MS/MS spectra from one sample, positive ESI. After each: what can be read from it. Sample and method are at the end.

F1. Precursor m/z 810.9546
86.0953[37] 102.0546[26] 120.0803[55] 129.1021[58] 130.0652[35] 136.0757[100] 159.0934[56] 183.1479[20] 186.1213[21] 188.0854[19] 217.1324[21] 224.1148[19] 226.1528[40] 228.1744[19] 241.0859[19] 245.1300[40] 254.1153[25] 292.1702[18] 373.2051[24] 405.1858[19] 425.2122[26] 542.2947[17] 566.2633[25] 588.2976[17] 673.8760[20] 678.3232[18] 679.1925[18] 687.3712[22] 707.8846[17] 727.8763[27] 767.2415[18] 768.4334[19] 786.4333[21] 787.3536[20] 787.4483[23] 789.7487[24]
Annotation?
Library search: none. Formula: undetermined. Fragments with one fitting formula: 102.0546 C4H8NO2+, 86.0953 C5H12N+. Retention time: 3.2 min.

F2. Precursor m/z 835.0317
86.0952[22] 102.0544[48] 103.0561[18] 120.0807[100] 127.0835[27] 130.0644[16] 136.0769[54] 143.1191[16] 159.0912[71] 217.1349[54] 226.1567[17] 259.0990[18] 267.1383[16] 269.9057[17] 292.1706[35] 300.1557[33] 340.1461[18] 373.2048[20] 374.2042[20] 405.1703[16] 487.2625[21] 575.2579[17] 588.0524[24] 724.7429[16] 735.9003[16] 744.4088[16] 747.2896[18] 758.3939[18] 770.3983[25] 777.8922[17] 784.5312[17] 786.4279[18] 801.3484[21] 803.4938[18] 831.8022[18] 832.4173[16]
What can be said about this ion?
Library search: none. Formula: undetermined. Fragments with one fitting formula: 102.0544 C4H8NO2+, 86.0952 C5H12N+. Retention time: 3.2 min.

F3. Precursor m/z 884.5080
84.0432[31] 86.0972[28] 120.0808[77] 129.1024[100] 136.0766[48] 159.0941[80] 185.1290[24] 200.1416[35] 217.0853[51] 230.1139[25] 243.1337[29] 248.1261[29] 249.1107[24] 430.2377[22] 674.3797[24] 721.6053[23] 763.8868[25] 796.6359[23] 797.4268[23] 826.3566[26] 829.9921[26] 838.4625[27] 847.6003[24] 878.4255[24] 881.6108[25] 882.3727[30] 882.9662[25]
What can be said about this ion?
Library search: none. Formula: undetermined. Mass differences fit C2H6O to 838.4625. Fragments with one fitting formula: 86.0972 C5H12N+. Retention time: 3.6 min.

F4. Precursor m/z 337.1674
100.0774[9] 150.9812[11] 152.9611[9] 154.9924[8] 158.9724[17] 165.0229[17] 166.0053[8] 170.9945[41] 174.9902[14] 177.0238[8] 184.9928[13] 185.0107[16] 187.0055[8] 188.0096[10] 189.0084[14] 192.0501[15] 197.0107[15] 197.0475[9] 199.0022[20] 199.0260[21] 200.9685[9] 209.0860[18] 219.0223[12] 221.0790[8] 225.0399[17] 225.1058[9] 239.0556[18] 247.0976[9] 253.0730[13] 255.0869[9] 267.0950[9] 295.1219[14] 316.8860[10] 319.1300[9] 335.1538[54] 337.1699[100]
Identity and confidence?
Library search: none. Formula: undetermined. Mass differences fit C3H6 to 295.1219. Fragments with one fitting formula: 100.0774 C5H10NO+. Retention time: 5.3 min.

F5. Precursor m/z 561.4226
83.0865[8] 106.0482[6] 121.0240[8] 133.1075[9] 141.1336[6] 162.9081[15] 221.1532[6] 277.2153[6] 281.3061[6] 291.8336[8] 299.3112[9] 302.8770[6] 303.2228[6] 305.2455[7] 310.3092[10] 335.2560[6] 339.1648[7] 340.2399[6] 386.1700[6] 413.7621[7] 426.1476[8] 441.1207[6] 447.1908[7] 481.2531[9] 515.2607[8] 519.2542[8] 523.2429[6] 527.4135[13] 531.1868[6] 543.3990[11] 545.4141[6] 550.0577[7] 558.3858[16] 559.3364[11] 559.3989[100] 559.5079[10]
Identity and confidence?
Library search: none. Formula: undetermined. Fragments with one fitting formula: 106.0482 C3H8NO3+, 83.0865 C6H11+. Retention time: 5.3 min.

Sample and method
Organism or sample type: Homo sapiens
Acquired on: maXis
Preparation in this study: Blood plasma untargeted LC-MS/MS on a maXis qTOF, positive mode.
Clinical group: before antibiotics
Treatment: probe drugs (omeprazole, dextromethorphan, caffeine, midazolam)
Material: blood plasma
Time: 060 min after dosing
Method: LC-MS/MS positive mode maXis
Title: INN - Drug Metabolism Blood
